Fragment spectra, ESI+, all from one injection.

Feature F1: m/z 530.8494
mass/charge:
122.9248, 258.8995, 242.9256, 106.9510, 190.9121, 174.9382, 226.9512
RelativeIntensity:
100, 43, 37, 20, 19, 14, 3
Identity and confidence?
Likely inorganic or metal-containing ion. Retention time: 106 s.

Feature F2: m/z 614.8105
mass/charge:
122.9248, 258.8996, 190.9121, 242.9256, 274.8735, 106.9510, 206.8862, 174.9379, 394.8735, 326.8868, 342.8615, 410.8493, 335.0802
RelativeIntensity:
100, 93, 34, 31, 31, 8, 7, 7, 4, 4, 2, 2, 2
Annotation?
Likely inorganic or metal-containing ion. Retention time: 106 s.

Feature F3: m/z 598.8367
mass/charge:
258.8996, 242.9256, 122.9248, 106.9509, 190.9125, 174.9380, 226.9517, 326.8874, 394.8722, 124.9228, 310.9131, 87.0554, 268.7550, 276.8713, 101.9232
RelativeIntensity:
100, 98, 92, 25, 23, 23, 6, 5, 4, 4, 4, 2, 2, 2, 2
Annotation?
Likely inorganic or metal-containing ion. Retention time: 107 s.

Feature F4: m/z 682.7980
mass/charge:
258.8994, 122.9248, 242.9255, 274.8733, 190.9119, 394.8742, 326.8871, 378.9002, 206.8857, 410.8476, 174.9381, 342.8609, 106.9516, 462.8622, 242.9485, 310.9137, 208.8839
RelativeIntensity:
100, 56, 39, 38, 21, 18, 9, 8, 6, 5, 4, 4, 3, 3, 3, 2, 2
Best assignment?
Likely inorganic or metal-containing ion. Retention time: 107 s.

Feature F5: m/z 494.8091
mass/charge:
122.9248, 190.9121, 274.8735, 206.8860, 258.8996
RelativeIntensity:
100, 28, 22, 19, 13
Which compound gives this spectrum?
Likely inorganic or metal-containing ion. Retention time: 107 s.

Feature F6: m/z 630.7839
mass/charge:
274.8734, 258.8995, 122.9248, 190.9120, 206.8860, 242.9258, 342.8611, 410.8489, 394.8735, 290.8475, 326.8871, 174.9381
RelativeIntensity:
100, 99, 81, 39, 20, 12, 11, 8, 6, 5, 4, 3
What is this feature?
Likely inorganic or metal-containing ion. Retention time: 107 s.

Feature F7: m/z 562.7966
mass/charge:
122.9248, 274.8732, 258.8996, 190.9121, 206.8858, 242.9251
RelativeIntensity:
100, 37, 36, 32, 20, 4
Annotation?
Likely inorganic or metal-containing ion. Retention time: 107 s.

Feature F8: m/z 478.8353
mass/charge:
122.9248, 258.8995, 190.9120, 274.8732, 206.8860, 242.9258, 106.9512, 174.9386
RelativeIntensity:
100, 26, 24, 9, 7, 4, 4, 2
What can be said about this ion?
Likely inorganic or metal-containing ion. Retention time: 107 s.

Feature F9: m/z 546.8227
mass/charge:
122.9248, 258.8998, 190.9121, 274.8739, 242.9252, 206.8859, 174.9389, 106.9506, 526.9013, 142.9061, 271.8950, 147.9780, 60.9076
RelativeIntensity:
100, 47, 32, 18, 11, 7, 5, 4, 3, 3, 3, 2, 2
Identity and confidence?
Likely inorganic or metal-containing ion. Retention time: 107 s.

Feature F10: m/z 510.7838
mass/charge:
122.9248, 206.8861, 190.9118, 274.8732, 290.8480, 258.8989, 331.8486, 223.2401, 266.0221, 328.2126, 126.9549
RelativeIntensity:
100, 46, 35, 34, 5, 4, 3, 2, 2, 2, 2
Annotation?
Likely inorganic or metal-containing ion. Retention time: 107 s.

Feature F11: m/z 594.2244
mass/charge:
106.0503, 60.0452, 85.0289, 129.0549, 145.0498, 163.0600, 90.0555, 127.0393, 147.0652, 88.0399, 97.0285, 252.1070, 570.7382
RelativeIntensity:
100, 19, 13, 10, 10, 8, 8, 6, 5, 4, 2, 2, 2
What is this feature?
Ion formula C21H40NO18+; adduct and structure open. This scan alone may not settle the call. Retention time: 110 s.
Peak assignments: 85.0289 C4H5O2+; 127.0393 C6H7O3+; 129.0549 C6H9O3+; 145.0498 C6H9O4+; 147.0652 C6H11O4+; 163.0600 C6H11O5+

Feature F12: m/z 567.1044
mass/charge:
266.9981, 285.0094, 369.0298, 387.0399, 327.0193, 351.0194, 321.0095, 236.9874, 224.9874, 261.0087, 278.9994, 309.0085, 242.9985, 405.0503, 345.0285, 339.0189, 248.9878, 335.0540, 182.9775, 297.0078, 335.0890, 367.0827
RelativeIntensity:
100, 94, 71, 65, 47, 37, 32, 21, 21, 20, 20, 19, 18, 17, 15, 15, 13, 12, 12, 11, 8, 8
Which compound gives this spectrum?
Precursor loses C6H10O5 to 405.0503, C6H12O6 to 387.0399, C12H20O10 to 242.9985. Formula: undetermined. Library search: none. Retention time: 112 s.

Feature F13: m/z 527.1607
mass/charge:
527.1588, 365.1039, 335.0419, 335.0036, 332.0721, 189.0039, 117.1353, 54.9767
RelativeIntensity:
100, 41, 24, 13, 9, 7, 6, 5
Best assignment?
Likely formula C18H32O16 ([M+Na]+, ion C18H32NaO16+). This scan alone may not settle the call. Retention time: 113 s.
Structure candidates for C18H32O16 [M+Na]+, most likely first: Melezitose, OCC1OC(OC2C(O)C(CO)OC2(CO)OC2OC(CO)C(O)C(O)C2O)C(O)C(O)C1O 31%; something else 69%
Peak assignments: 189.0039 C6H5O7+; 365.1039 C12H22NaO11+; 527.1588 precursor

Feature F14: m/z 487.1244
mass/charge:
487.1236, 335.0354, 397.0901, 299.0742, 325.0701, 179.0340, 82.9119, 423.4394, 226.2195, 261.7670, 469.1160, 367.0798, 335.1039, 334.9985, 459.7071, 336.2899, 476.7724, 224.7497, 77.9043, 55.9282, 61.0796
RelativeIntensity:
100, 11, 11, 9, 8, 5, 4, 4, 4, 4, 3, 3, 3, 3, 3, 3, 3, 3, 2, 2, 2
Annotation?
Precursor loses H2O to 469.1160. Ranked ion formulas (unconfirmed): C25H19N4O7+, score 0.14. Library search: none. Retention time: 117 s.

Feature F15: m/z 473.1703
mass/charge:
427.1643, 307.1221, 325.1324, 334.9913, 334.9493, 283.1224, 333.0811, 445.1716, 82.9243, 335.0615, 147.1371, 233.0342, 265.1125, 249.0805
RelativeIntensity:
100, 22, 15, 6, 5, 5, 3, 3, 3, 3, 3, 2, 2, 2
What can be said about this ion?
Precursor loses CH2O2 to 427.1643. Ranked ion formulas (unconfirmed): C19H29N4O8S+, score 0.14. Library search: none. Retention time: 234 s.

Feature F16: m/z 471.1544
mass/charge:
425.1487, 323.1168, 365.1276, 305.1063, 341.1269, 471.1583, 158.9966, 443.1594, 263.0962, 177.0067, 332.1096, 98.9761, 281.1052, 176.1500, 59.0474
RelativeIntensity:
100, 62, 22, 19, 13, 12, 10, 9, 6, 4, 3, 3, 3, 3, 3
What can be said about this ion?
Precursor loses CH2O2 to 425.1487. Ranked ion formulas (unconfirmed): C19H27N4O8S+, score 0.19. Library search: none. Retention time: 236 s.

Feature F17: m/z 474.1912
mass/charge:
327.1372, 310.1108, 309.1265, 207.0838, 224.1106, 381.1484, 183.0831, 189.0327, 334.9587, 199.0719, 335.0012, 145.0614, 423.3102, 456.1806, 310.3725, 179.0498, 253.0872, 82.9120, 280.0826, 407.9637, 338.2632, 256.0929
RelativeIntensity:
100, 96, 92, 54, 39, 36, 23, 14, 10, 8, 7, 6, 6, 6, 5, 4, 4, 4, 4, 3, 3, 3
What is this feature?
Ranked ion formulas (unconfirmed): C20H32N3O8S+, score 0.17. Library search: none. Retention time: 239 s.

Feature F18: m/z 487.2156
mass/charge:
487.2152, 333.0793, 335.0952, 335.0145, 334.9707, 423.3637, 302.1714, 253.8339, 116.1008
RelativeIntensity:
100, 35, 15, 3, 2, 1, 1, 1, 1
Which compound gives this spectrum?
Tentative composition C21H36NaO11+. Retention time: 245 s.
Structure candidates for C21H36O11 [M+Na]+, most likely first: C=CC(C)(CCC=C(C)CO)OC1OC(COC2OCC(O)C(O)C2O)C(O)C(O)C1O 22%; C=CC(C)(CCC=C(C)CO)OC1OC(COC2OCC(O)(CO)C2O)C(O)C(O)C1O 13%; something else 65%
Peak assignments: 333.0793 C11H18NaO10+; 335.0952 C11H20NaO10+; 487.2152 precursor

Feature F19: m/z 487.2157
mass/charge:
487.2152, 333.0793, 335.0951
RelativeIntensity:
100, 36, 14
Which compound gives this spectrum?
[M+Na]+ of C21H36O11; a weak lead is C=CC(C)(CCC=C(C)CO)OC1OC(COC2OCC(O)(CO)C2O)C(O)C(O)C1O or something close to it. Retention time: 245 s.
Structure candidates for C21H36O11 [M+Na]+, most likely first: C=CC(C)(CCC=C(C)CO)OC1OC(COC2OCC(O)C(O)C2O)C(O)C(O)C1O 8%; C=CC(C)(CCC=C(C)CO)OC1OC(COC2OCC(O)(CO)C2O)C(O)C(O)C1O 5%; something else 87%
Peak assignments: 333.0793 C11H18NaO10+; 335.0951 C11H20NaO10+; 487.2152 precursor

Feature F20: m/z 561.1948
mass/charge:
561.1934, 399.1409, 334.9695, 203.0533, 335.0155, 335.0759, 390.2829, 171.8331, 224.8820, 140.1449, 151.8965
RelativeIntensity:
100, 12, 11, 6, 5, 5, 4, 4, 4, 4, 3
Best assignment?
Ion formula C26H34NaO12+; adduct and structure open. Retention time: 246 s.

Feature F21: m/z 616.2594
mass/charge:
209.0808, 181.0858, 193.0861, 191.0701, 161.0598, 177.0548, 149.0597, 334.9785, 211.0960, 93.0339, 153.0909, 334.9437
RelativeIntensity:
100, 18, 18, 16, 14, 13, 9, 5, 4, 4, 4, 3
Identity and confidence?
[M+NH4]+ of C28H38O14; a weak lead is COc1cc(C=CCO)cc(OC)c1OC(CO)C(O)c1cc(OC)c(OC2OC(CO)C(O)C(O)C2O)c(OC)c1 or something close to it. Retention time: 247 s.
Structure candidates for C28H38O14 [M+NH4]+, most likely first: COc1cc(C=CCO)cc(OC)c1OC(CO)C(O)c1cc(OC)c(OC2OC(CO)C(O)C(O)C2O)c(OC)c1 11%; COc1cc(C(O)C(COC2OC(CO)C(O)C(O)C2O)Oc2c(OC)cc(C=CCO)cc2OC)cc(OC)c1O 9%; COc1cc(C(O)C(CO)Oc2c(OC)cc(C=CCOC3OC(CO)C(O)C(O)C3O)cc2OC)cc(OC)c1O 4%; COc1cc(C(O)C(COC2C(O)OC(CO)C(O)C2O)Oc2c(OC)cc(C=CCO)cc2OC)cc(OC)c1O 3%; something else 73%
Peak assignments: 149.0597 C9H9O2+; 161.0598 C10H9O2+; 177.0548 C10H9O3+; 181.0858 C10H13O3+; 191.0701 C11H11O3+; 193.0861 C11H13O3+; 209.0808 C11H13O4+; 211.0960 C11H15O4+

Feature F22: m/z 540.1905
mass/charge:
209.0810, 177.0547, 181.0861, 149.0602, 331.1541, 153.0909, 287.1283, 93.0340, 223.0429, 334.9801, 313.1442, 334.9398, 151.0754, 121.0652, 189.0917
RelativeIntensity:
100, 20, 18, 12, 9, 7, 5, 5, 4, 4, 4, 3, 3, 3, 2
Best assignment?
Ranked ion formulas (unconfirmed): C21H34NO15+, score 0.59. If C21H34NO15+: assigned ions: 331.1541 C19H23O5+, 313.1442 C19H21O4+, 287.1283 C17H19O4+, 209.0810 C11H13O4+, 181.0861 C10H13O3+, 177.0547 C10H9O3+, 153.0909 C9H13O2+, 149.0602 C9H9O2+, 93.0340 C6H5O+. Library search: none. Retention time: 249 s.

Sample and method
Organism or sample type: Anemone tomentosa
Instrument: Orbitrap Fusion
Setting: botanical garden, adult live plants
Material: stem
Project: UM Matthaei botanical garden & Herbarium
Tags: Plant peptides
Accession: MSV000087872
